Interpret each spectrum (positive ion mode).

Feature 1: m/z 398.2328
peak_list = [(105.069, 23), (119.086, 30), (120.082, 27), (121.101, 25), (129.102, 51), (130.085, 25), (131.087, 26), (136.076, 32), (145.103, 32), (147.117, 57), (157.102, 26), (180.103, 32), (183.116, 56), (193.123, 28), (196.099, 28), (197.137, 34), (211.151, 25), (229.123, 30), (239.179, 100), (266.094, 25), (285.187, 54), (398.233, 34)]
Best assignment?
Unassigned. Elutes at 232 s.

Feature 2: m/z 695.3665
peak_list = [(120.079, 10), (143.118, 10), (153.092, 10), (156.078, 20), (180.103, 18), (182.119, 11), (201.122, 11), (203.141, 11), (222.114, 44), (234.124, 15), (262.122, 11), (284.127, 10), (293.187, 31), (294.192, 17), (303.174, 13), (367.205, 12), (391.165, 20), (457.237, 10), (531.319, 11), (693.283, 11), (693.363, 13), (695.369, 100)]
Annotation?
Likely formula C37H50N4O9 ([M+H]+, ion C37H51N4O9+). Likely class: Phenols. This scan alone may not settle the call. Elutes at 239 s.
Structure candidates for C37H50N4O9 [M+H]+, most likely first: 0.17 NCCCN(CCCCN(CCCNC(=O)CCc1ccc(O)c(O)c1)C(=O)CCc1ccc(O)c(O)c1)C(=O)CCc1ccc(O)c(O)c1 | 0.17 O=C(CCc1ccc(O)c(O)c1)NCCCNCCCCN(CCCNC(=O)CCc1ccc(O)c(O)c1)C(=O)CCc1ccc(O)c(O)c1 (in silico) | 0.66 something else

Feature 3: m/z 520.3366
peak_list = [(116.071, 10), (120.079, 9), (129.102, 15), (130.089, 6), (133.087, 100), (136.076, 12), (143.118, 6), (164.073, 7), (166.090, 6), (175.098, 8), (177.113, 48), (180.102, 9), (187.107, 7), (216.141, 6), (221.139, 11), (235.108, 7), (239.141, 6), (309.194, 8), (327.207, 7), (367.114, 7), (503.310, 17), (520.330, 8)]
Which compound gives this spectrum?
[M+NH4]+ of C22H46O12, probably undecaethylene glycol, OCCOCCOCCOCCOCCOCCOCCOCCOCCOCCOCCO. Likely class: Organooxygen compounds. Elutes at 228 s.
Structure candidates for C22H46O12 [M+NH4]+, most likely first: 0.85 undecaethylene glycol, OCCOCCOCCOCCOCCOCCOCCOCCOCCOCCOCCO | 0.15 something else

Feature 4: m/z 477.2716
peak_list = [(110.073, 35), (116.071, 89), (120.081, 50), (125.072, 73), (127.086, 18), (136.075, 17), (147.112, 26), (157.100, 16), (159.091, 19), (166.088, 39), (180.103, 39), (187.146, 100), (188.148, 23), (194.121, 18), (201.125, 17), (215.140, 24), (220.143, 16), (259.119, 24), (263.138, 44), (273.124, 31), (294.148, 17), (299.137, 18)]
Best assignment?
Low-mass fragments fit 116.071 C5H10NO2+. Elutes at 249 s.

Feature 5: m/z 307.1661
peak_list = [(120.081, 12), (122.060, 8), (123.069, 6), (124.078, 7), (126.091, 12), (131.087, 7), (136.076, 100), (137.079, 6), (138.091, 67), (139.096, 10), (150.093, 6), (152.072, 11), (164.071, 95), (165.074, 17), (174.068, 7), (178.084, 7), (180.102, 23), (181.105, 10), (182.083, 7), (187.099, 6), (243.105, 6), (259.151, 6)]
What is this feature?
Composition C16H23N2O4+; not identified further. This scan alone may not settle the call. Elutes at 241 s.

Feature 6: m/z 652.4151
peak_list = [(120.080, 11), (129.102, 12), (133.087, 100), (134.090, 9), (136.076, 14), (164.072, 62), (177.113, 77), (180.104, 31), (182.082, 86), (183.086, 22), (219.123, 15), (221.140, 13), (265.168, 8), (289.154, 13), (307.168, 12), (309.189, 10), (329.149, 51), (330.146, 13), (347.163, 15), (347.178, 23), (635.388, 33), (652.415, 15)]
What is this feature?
Best ion formula, uncertain: C28H62NO15+. Likely class: Organooxygen compounds. Elutes at 252 s.

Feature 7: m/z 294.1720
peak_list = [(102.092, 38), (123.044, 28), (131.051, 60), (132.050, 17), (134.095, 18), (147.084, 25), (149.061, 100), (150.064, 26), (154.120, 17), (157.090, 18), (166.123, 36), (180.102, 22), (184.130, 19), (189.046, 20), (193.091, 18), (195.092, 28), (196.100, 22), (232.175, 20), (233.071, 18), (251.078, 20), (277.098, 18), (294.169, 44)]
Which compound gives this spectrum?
Best ion formula, uncertain: C16H24NO4+. Elutes at 237 s.

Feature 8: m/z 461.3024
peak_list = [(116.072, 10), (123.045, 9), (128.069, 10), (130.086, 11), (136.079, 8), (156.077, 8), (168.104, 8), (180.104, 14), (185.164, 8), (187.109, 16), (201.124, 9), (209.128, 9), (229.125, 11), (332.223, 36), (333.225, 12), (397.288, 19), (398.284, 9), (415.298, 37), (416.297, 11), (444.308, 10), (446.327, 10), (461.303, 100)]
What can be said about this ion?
Neutral losses: CH2O2 to 415.298, CH2O2 + H2O to 397.288. Low-mass fragments fit 116.072 C5H10NO2+. Elutes at 244 s.

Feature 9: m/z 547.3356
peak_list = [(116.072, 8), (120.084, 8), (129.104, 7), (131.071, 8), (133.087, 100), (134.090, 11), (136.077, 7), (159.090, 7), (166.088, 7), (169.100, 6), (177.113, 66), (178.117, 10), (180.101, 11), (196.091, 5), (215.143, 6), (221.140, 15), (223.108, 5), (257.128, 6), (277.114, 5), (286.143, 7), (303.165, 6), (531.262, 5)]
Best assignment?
[M+H]+ of C24H50O13, probably dodecaethylene glycol, OCCOCCOCCOCCOCCOCCOCCOCCOCCOCCOCCOCCO. Elutes at 234 s.
Structure candidates for C24H50O13 [M+H]+, most likely first: 0.82 dodecaethylene glycol, OCCOCCOCCOCCOCCOCCOCCOCCOCCOCCOCCOCCO | 0.18 something else

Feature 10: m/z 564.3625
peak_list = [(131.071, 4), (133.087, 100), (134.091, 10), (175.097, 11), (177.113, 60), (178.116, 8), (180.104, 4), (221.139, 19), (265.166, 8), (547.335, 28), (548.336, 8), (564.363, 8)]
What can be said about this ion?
[M+NH4]+ of C24H50O13, probably dodecaethylene glycol, OCCOCCOCCOCCOCCOCCOCCOCCOCCOCCOCCOCCO. Likely class: Organooxygen compounds. Elutes at 234 s.
Structure candidates for C24H50O13 [M+NH4]+, most likely first: 0.80 dodecaethylene glycol, OCCOCCOCCOCCOCCOCCOCCOCCOCCOCCOCCOCCO | 0.20 something else

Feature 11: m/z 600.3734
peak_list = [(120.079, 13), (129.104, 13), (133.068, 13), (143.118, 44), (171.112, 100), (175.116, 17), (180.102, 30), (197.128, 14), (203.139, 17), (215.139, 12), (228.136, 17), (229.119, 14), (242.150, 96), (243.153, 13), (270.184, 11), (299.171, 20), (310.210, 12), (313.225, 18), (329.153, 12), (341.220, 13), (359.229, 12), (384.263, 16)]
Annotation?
Likely formula C27H49N7O8 ([M+H]+, ion C27H50N7O8+). This scan alone may not settle the call. Elutes at 247 s.

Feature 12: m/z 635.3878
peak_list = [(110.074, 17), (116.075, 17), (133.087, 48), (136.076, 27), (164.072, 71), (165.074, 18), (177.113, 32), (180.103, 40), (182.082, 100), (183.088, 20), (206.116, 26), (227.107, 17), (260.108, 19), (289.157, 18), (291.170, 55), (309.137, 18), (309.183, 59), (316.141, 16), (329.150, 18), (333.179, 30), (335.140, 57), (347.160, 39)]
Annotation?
Best ion formula, uncertain: C28H59O15+. Another ion of the same compound would help confirm this. Elutes at 252 s.

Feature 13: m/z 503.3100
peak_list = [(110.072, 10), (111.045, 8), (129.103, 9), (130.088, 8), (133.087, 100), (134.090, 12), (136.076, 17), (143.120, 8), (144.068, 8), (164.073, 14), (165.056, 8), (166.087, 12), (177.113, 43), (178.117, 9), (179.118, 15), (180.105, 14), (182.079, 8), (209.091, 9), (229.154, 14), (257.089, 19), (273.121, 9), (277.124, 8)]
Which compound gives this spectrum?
Best ion formula, uncertain: C22H47O12+. Another ion of the same compound would help confirm this. Elutes at 227 s.

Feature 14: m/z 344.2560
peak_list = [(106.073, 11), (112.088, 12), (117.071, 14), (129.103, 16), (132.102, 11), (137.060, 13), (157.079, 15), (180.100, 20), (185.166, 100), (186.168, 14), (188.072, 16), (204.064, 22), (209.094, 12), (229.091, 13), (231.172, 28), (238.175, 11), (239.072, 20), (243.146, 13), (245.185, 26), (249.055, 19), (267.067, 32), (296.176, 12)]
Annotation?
Best ion formula, uncertain: C17H34N3O4+. This scan alone may not settle the call. Elutes at 223 s.
Structure candidates for C17H33N3O4 [M+H]+, most likely first: 0.10 Val-Ile-Ile, CCC(C)C(NC(=O)C(NC(=O)C(N)C(C)C)C(C)CC)C(=O)O | 0.06 Val-Ile-Leu, CCC(C)C(NC(=O)C(N)C(C)C)C(=O)NC(CC(C)C)C(=O)O | 0.04 Ile-Val-Leu, CCC(C)C(N)C(=O)NC(C(=O)NC(CC(C)C)C(=O)O)C(C)C | 0.04 Val-Leu-Ile, CCC(C)C(NC(=O)C(CC(C)C)NC(=O)C(N)C(C)C)C(=O)O | 0.03 Ile-Val-Ile, CCC(C)C(N)C(=O)NC(C(=O)NC(C(=O)O)C(C)CC)C(C)C | 0.73 something else

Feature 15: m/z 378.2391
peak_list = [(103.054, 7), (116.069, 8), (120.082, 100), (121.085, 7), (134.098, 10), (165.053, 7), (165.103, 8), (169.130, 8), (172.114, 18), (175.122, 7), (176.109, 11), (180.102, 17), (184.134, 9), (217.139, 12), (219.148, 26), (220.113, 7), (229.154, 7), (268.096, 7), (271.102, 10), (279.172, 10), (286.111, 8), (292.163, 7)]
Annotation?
Best ion formula, uncertain: C20H32N3O4+. Elutes at 249 s.
Structure candidates for C20H31N3O4 [M+H]+, most likely first: 0.19 Phe-Val-Ile, CCC(C)C(NC(=O)C(NC(=O)C(N)Cc1ccccc1)C(C)C)C(=O)O | 0.06 Phe-Ile-Val, CCC(C)C(NC(=O)C(N)Cc1ccccc1)C(=O)NC(C(=O)O)C(C)C | 0.04 Phe-Val-Leu, CC(C)CC(NC(=O)C(NC(=O)C(N)Cc1ccccc1)C(C)C)C(=O)O | 0.04 Val-Phe-Ile, CCC(C)C(NC(=O)C(Cc1ccccc1)NC(=O)C(N)C(C)C)C(=O)O | 0.67 something else

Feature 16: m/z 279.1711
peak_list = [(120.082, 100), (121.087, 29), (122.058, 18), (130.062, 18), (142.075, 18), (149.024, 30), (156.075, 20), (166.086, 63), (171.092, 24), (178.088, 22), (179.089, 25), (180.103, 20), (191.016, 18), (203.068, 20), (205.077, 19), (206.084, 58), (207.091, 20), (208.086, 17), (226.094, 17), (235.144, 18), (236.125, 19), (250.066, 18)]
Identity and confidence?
Formula candidates: C15H23N2O3+ 0.16. Elutes at 254 s.

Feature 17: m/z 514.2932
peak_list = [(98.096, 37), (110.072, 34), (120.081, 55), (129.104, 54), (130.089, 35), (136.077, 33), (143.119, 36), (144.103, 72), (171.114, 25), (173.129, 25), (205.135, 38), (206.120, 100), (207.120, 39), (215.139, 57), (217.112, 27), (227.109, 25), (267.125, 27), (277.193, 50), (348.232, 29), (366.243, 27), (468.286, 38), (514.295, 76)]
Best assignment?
Formula candidates: C28H40N3O6+ 0.13. Neutral losses: CH2O2 to 468.286. Low-mass fragments fit 98.096 C6H12N+. Elutes at 233 s.

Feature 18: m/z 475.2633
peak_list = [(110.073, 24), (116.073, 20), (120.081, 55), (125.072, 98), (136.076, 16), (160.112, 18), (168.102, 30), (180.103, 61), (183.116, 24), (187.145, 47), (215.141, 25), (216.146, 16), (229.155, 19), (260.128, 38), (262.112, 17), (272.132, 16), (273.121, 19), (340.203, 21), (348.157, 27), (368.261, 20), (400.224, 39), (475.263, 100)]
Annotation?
Low-mass fragments fit 116.073 C5H10NO2+. Elutes at 256 s.

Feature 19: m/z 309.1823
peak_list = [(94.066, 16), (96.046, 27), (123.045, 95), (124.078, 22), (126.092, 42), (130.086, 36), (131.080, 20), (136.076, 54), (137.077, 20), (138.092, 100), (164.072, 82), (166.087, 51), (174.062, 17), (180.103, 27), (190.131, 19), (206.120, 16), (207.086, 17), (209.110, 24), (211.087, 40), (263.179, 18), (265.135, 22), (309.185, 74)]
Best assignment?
Best ion formula, uncertain: C16H25N2O4+. Elutes at 254 s.

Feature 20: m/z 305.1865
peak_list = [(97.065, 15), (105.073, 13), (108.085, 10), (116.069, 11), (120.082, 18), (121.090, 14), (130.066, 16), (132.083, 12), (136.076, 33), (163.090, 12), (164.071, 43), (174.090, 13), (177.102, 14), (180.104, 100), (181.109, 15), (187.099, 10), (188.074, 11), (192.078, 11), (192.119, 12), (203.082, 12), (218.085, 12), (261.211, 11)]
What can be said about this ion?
Formula candidates: C17H25N2O3+ 0.71. Top candidate: [M+H]+ of C17H24N2O3. Elutes at 232 s.

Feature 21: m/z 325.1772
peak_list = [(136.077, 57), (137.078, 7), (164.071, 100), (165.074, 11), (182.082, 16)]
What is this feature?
Best ion formula, uncertain: C16H25N2O5+. This spectrum alone may not be enough to confirm it. Elutes at 255 s.

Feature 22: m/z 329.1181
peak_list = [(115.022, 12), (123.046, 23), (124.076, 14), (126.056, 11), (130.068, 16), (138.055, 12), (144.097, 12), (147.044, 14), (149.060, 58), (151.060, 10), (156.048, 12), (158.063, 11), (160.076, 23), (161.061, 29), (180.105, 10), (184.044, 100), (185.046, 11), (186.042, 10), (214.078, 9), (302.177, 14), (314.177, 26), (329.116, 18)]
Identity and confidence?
Formula candidates: C14H21N2O5S+ 0.10. Elutes at 243 s.

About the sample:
The study covers: Homo sapiens, Rattus norvegicus
Acquired on: maXis
Preparation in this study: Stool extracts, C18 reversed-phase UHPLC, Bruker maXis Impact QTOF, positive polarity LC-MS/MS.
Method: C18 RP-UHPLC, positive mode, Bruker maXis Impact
Material: stool
Study: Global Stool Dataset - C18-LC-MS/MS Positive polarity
